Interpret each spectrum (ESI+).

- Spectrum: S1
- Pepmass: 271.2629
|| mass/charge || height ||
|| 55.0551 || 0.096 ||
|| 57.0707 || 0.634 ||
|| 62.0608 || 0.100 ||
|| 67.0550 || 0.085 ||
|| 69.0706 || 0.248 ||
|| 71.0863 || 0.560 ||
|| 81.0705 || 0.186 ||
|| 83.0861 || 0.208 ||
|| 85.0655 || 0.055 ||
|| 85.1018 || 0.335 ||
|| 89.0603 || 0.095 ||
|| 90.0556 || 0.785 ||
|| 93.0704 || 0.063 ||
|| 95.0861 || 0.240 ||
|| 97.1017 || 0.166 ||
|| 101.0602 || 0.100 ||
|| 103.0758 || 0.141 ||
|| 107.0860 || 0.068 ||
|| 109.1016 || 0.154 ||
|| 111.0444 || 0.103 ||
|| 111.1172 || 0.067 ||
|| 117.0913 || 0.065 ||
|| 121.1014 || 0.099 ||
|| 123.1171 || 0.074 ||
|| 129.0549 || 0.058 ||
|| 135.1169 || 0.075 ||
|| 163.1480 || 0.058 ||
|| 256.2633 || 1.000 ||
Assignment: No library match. No formula scored well. Low-mass fragments fit 85.1018 C6H13+, 71.0863 C5H11+, 69.0706 C5H9+. RT = 29.5 min

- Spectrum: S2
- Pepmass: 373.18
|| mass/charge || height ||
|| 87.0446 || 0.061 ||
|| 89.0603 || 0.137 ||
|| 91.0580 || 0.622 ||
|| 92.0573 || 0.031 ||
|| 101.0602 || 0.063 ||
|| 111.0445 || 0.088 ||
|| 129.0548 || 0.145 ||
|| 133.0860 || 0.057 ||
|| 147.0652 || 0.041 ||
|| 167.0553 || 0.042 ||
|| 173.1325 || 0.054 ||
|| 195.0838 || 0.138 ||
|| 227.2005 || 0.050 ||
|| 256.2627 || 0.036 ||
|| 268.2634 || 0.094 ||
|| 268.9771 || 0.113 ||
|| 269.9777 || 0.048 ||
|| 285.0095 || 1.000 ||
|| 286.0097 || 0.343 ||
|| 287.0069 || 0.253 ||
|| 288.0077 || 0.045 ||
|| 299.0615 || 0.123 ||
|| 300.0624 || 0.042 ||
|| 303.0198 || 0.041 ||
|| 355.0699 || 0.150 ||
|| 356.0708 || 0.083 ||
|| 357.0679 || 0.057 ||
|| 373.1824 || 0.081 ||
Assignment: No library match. No formula scored well. Low-mass fragments fit 129.0548 C6H9O3+, 111.0445 C6H7O2+, 89.0603 C4H9O2+. RT = 29.5 min

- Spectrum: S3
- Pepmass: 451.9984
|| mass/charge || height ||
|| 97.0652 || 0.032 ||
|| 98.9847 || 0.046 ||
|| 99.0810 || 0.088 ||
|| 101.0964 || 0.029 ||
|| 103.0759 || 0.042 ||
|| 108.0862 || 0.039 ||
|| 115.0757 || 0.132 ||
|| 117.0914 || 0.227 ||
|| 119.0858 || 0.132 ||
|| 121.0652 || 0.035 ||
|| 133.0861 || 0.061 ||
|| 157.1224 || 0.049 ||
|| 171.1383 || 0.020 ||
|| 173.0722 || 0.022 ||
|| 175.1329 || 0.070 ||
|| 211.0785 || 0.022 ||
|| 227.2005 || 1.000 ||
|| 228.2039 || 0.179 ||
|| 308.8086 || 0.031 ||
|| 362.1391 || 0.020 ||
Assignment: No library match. No formula scored well. Low-mass fragments fit 119.0858 C9H11+, 117.0914 C6H13O2+, 115.0757 C6H11O2+. RT = 29.5 min

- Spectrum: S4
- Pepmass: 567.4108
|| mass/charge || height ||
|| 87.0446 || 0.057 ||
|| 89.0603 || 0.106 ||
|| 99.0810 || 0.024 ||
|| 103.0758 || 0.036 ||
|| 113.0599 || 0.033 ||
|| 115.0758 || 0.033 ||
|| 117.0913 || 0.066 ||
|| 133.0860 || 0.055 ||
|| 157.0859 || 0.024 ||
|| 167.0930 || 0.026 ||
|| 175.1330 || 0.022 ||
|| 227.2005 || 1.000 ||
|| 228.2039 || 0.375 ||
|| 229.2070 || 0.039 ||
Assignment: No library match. No formula scored well. Low-mass fragments fit 117.0913 C6H13O2+, 89.0603 C4H9O2+, 87.0446 C4H7O2+. RT = 29.5 min

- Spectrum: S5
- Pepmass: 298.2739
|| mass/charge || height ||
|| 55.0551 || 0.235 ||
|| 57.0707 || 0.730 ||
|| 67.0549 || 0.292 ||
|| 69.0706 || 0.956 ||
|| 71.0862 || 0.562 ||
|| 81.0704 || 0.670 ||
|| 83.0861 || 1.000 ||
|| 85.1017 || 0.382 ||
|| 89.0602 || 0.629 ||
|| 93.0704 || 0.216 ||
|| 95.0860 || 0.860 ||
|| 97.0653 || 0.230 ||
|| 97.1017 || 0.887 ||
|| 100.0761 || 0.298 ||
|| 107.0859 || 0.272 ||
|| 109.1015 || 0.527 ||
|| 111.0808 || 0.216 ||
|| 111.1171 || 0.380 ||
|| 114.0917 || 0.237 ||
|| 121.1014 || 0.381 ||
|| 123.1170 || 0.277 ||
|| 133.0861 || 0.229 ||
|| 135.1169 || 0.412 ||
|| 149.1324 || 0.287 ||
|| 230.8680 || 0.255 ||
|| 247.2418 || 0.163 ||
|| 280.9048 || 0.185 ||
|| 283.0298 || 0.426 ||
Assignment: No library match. No formula scored well. Low-mass fragments fit 97.1017 C7H13+, 83.0861 C6H11+, 69.0706 C5H9+. RT = 29.5 min

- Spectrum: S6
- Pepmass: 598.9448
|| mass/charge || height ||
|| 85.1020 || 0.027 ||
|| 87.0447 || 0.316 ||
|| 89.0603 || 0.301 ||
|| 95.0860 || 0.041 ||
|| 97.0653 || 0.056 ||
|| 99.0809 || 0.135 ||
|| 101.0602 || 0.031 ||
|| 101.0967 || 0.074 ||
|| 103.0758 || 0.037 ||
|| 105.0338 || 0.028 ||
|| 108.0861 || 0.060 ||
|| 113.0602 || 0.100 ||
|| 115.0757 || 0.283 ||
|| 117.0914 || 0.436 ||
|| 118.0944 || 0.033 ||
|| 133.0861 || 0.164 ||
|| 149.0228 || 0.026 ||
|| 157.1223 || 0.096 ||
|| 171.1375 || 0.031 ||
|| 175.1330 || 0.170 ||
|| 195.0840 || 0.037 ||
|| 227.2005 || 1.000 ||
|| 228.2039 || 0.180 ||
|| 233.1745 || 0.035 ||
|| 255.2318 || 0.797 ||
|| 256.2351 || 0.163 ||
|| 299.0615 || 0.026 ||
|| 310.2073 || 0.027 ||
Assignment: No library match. No formula scored well. Low-mass fragments fit 117.0914 C6H13O2+, 89.0603 C4H9O2+, 87.0447 C4H7O2+. Often a marker: 89.0603 (polyethylene glycol unit); isomers are possible. RT = 29.5 min

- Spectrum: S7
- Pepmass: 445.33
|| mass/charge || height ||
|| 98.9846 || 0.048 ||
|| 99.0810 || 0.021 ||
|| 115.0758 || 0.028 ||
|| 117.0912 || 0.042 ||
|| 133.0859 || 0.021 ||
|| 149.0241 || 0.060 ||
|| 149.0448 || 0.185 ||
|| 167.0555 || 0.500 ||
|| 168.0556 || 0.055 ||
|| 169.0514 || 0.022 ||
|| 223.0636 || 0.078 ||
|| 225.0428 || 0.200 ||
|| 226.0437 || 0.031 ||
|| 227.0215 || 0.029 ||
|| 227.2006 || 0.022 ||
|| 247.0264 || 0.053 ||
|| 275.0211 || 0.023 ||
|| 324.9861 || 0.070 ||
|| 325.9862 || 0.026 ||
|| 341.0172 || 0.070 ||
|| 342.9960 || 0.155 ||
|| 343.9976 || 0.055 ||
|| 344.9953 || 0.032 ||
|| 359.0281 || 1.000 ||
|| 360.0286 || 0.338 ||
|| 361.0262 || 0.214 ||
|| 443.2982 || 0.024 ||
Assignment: Likely siloxane background ion. Confidence 0.95. RT = 29.5 min

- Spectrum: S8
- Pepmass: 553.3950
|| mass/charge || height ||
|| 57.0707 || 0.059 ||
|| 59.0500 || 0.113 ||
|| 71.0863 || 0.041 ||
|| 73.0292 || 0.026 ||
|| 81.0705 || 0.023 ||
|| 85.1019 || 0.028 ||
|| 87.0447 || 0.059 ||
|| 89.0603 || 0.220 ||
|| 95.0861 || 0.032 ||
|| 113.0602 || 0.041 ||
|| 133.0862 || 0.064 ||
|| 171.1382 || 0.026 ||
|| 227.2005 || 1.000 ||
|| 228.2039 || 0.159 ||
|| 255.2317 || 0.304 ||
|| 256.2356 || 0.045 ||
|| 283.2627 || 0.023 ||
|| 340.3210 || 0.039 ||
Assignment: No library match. No formula scored well. Low-mass fragments fit 89.0603 C4H9O2+, 87.0447 C4H7O2+, 59.0500 C3H7O+. Often a marker: 89.0603 (polyethylene glycol unit); isomers are possible. RT = 29.5 min

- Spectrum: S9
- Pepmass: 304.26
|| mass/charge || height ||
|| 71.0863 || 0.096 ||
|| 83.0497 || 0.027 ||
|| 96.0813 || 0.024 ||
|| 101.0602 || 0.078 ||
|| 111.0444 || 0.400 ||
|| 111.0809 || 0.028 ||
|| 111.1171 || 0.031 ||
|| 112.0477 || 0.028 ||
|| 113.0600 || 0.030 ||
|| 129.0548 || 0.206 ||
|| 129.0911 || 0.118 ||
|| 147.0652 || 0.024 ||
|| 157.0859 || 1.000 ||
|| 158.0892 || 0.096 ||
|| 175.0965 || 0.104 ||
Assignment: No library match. No formula scored well. Low-mass fragments fit 101.0602 C5H9O2+, 71.0863 C5H11+. RT = 29.5 min

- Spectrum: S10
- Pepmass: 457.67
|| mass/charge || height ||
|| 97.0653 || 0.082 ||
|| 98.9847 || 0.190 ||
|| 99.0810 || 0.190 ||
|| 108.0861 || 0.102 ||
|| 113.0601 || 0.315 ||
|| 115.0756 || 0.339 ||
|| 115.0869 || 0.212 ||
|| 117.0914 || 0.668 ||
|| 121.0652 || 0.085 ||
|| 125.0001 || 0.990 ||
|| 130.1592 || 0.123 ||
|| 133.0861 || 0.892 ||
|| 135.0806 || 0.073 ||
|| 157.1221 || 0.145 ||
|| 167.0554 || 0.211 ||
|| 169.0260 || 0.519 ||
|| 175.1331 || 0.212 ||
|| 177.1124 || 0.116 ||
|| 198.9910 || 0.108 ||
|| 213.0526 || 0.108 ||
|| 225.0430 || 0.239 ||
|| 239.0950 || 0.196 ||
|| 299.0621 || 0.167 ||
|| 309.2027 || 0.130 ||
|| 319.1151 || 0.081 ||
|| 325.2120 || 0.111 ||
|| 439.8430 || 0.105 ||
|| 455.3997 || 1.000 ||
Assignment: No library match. No formula scored well. Low-mass fragments fit 117.0914 C6H13O2+, 115.0756 C6H11O2+, 113.0601 C6H9O2+. RT = 29.5 min

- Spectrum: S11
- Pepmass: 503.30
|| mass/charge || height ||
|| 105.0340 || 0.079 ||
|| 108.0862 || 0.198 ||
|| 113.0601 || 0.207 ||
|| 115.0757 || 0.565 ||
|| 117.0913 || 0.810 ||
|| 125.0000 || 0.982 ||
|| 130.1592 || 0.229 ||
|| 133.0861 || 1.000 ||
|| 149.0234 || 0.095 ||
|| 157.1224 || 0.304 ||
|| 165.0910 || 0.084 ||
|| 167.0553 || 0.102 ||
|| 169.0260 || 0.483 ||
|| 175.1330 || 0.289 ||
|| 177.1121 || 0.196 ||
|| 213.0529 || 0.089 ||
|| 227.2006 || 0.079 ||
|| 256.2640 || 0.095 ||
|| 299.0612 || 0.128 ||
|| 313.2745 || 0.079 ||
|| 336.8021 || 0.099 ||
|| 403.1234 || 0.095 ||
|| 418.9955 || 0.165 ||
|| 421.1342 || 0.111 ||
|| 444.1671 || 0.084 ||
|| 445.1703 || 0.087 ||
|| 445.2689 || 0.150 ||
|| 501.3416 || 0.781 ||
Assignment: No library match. No formula scored well. Low-mass fragments fit 130.1592 C8H20N+, 117.0913 C6H13O2+, 115.0757 C6H11O2+. RT = 29.5 min

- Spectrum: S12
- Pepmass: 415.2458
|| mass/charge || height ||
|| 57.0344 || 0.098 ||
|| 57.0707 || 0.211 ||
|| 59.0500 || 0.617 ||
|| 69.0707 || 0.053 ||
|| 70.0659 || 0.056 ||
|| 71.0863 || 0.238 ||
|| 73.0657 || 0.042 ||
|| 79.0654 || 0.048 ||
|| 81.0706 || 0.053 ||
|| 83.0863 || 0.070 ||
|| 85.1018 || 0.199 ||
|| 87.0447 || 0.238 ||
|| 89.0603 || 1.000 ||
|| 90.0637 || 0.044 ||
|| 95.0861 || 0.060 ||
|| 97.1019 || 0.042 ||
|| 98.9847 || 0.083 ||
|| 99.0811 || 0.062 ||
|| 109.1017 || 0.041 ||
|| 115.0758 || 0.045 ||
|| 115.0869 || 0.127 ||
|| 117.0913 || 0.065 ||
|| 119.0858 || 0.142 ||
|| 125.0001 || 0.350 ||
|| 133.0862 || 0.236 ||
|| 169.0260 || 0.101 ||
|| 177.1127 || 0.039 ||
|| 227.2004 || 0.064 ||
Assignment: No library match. No formula scored well. Low-mass fragments fit 89.0603 C4H9O2+, 71.0863 C5H11+, 59.0500 C3H7O+. Often a marker: 89.0603 (polyethylene glycol unit); isomers are possible. RT = 29.5 min

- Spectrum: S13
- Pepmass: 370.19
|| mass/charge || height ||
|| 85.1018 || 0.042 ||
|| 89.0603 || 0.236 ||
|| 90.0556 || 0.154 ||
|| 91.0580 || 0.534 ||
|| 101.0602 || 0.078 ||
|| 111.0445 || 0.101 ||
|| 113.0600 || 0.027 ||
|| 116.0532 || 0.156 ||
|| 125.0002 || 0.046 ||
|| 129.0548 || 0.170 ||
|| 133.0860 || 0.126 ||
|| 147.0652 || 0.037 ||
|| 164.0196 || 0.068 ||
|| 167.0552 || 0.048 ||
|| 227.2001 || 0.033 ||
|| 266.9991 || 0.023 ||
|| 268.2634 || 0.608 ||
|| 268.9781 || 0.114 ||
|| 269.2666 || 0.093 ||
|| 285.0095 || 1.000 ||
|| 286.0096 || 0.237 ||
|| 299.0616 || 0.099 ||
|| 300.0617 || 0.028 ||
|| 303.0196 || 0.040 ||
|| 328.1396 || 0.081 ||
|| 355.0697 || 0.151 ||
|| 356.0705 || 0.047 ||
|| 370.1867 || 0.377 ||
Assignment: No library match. No formula scored well. Low-mass fragments fit 111.0445 C6H7O2+, 90.0556 C3H8NO2+, 89.0603 C4H9O2+. Often a marker: 89.0603 (polyethylene glycol unit); isomers are possible. RT = 29.5 min

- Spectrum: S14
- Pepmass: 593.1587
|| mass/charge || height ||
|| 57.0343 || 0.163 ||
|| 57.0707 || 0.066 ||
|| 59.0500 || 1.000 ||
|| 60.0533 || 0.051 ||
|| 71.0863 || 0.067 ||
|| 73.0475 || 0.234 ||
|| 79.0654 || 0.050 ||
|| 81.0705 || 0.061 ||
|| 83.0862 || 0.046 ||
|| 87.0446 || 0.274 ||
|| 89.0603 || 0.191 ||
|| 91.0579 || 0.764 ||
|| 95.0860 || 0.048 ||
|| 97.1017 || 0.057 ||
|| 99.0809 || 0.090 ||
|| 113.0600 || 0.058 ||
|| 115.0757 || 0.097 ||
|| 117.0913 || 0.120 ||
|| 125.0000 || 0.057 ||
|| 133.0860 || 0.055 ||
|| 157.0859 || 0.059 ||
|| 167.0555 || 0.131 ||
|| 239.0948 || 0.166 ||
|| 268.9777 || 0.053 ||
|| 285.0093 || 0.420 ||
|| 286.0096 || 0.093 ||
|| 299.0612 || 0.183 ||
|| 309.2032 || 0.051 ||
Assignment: Likely siloxane background ion. Confidence 0.95. RT = 29.6 min

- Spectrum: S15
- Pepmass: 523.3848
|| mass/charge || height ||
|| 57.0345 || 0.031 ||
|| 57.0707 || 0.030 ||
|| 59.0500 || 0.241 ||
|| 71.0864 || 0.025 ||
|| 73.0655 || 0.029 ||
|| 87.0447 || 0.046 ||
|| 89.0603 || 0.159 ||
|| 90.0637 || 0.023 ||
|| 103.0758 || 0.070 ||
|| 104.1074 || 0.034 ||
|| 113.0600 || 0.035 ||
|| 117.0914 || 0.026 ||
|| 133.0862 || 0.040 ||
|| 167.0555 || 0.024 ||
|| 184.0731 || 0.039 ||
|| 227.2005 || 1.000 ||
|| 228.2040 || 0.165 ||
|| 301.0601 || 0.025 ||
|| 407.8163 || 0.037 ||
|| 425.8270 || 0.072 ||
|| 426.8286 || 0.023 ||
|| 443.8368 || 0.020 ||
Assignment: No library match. No formula scored well. Low-mass fragments fit 103.0758 C5H11O2+, 89.0603 C4H9O2+, 59.0500 C3H7O+. Often a marker: 89.0603 (polyethylene glycol unit); isomers are possible. RT = 29.6 min

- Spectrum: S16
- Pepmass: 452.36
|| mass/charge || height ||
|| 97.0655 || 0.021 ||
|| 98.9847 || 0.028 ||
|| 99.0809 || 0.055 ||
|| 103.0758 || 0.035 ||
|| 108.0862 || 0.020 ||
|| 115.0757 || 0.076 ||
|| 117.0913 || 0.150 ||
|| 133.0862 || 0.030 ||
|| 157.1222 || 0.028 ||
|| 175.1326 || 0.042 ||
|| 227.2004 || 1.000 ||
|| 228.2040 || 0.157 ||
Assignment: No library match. No formula scored well. Low-mass fragments fit 117.0913 C6H13O2+, 115.0757 C6H11O2+, 99.0809 C6H11O+. RT = 29.6 min

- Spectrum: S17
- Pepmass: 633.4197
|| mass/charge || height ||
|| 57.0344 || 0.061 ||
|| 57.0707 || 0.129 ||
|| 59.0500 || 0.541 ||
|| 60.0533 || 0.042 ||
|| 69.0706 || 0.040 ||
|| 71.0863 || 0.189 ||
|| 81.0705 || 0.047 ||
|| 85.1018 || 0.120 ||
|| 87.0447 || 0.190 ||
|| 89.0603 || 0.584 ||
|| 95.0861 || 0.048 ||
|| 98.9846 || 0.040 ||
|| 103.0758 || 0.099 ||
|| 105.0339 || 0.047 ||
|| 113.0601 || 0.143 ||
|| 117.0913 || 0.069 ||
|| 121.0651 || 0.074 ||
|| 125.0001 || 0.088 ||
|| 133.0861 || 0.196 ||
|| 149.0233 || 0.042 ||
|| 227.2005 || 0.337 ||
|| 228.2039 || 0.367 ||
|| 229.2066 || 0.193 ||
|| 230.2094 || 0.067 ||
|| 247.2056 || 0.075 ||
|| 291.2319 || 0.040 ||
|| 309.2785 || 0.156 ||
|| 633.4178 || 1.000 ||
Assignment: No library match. No formula scored well. Low-mass fragments fit 89.0603 C4H9O2+, 87.0447 C4H7O2+, 59.0500 C3H7O+. Often a marker: 89.0603 (polyethylene glycol unit); isomers are possible. RT = 29.6 min

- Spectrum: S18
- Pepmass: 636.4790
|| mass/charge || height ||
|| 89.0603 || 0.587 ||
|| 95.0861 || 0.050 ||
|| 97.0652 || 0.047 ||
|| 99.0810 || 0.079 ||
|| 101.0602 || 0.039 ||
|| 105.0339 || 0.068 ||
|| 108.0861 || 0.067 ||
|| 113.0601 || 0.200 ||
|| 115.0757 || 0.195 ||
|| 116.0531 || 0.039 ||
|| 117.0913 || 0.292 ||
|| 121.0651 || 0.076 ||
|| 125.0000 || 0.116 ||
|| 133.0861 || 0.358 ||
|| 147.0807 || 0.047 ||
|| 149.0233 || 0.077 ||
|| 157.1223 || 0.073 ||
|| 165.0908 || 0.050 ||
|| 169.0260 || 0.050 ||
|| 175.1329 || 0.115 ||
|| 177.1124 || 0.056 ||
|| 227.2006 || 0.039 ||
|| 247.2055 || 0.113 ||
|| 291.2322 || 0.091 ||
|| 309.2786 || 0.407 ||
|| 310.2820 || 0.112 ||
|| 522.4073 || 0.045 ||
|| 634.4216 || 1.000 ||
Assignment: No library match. No formula scored well. Low-mass fragments fit 117.0913 C6H13O2+, 113.0601 C6H9O2+, 89.0603 C4H9O2+. Often a marker: 89.0603 (polyethylene glycol unit); isomers are possible. RT = 29.6 min

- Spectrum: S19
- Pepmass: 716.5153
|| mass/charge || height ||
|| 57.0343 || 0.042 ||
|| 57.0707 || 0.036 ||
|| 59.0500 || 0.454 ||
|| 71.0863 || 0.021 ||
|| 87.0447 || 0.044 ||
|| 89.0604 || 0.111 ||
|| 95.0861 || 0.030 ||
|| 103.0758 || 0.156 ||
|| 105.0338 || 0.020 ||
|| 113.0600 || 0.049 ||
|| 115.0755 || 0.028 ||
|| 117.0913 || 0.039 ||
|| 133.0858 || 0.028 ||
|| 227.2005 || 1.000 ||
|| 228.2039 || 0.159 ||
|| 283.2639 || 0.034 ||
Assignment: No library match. No formula scored well. Low-mass fragments fit 103.0758 C5H11O2+, 89.0604 C4H9O2+, 59.0500 C3H7O+. RT = 29.6 min

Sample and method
Species: Theonella swinhoei
Instrument: Q Exactive
Sample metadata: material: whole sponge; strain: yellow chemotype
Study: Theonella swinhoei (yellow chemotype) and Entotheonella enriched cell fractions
